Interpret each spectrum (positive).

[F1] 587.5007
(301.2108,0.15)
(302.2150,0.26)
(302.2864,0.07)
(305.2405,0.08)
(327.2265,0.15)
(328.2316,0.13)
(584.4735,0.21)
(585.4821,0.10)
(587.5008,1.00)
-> Best ion formula, uncertain: C36H68NaO4+. A better scan would help confirm this. Eluted at 11.4 min.

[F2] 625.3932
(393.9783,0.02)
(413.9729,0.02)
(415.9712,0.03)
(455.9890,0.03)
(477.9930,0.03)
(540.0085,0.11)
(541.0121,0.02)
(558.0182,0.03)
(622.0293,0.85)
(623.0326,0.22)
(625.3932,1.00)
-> The ion is C32H58NaO10+. This ion alone may not settle the call. Some main peaks are unassigned, so the spectrum may be mixed. Eluted at 11.6 min.

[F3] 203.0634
(91.0539,0.07) <C7H7+>
(106.0649,0.06) <C7H8N+>
(122.0706,0.06)
(159.0920,0.09) <C10H11N2+>
(163.0328,0.07) <C8H7N2S+>
(164.0368,0.05)
(188.0406,0.26) <C10H8N2S+•>
(203.0636,1.00) <C11H11N2S+ (precursor)>
-> Ion C11H11N2S+, likely [M+H]+ of C11H10N2S; structure open. A better scan would help confirm this. Eluted at 12.1 min.

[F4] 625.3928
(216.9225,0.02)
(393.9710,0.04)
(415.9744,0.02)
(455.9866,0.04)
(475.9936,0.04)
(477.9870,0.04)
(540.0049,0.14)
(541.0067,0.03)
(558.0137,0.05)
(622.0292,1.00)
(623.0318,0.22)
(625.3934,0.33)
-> The ion is C32H58NaO10+. This ion alone may not settle the call. Some main peaks are unassigned, so the spectrum may be mixed. Eluted at 12.1 min.

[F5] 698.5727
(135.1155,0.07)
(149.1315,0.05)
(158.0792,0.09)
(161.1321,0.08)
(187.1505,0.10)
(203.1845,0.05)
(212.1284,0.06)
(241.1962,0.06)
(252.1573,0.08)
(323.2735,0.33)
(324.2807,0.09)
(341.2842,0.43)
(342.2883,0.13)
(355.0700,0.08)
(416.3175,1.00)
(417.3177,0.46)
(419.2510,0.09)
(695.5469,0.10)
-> By mass alone: 161.1321 C12H17+, 149.1315 C11H17+. Formula: undetermined. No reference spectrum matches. Eluted at 11.0 min.

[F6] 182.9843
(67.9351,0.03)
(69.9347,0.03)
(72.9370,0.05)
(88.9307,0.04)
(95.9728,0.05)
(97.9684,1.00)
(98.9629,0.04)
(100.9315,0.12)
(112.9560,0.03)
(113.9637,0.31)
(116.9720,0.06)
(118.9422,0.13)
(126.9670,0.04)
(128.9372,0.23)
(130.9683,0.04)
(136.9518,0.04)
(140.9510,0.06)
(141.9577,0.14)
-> Likely inorganic or metal-containing ion. Eluted at 12.4 min.

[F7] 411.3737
(173.1079,0.01)
(174.1116,0.01)
(186.1151,0.02)
(187.1226,0.37) <C12H15N2+>
(188.1244,0.06)
(199.1225,0.01)
(200.1293,0.02)
(201.1391,0.05)
(213.1398,0.02)
(214.1465,0.01)
(382.3365,0.01)
(383.3413,0.01)
(396.3510,0.04)
(397.3607,0.03)
(411.3733,1.00) <C28H47N2+ (precursor)>
-> Best ion formula, uncertain: C28H47N2+. A better scan would help confirm this. Eluted at 11.1 min.

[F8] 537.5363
(281.2952,0.19) <C18H37N2+>
(282.2793,1.00) <C18H36NO+>
(283.2829,0.20)
(284.2866,0.03)
(299.3058,0.20)
(300.3100,0.04)
(537.5388,0.04) <C34H69N2O2+ (precursor)>
-> [M+H]+ of C34H68N2O2; a weak lead is N-[2-(hexadecanoylamino)ethyl]hexadecanamide, CCCCCCCCCCCCCCCC(=O)NCCNC(=O)CCCCCCCCCCCCCCC or something close to it. Likely class: Fatty Acyls. Eluted at 11.3 min.
Structure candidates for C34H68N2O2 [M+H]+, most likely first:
N-[2-(hexadecanoylamino)ethyl]hexadecanamide, CCCCCCCCCCCCCCCC(=O)NCCNC(=O)CCCCCCCCCCCCCCC 0.68
not listed 0.32

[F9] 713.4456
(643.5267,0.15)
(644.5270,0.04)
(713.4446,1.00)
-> Best ion formula, uncertain: C36H66NaO12+. This ion alone may not settle the call. Eluted at 11.7 min.

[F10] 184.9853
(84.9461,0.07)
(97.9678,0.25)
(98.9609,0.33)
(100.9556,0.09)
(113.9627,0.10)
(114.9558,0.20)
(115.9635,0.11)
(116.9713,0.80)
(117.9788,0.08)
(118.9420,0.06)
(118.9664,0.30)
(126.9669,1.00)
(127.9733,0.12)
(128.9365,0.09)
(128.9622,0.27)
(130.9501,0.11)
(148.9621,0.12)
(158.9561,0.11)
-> Likely inorganic or metal-containing ion. Eluted at 12.2 min.

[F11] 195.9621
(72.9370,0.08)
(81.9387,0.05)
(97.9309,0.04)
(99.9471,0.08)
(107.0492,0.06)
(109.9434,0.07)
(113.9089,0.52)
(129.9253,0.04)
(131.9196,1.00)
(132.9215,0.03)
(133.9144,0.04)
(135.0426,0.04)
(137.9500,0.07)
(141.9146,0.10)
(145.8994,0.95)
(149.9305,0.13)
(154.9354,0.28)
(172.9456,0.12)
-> Likely inorganic or metal-containing ion. Eluted at 12.3 min.

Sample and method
Organism: Homo sapiens
Acquired on: maXis
Preparation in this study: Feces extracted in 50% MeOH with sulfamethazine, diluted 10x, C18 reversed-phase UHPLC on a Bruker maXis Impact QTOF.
Treatment: with buffer
Material: feces
Clinical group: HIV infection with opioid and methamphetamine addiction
Extract: 50% methanol
Method: C18 RP-UHPLC, Bruker maXis Impact
Title: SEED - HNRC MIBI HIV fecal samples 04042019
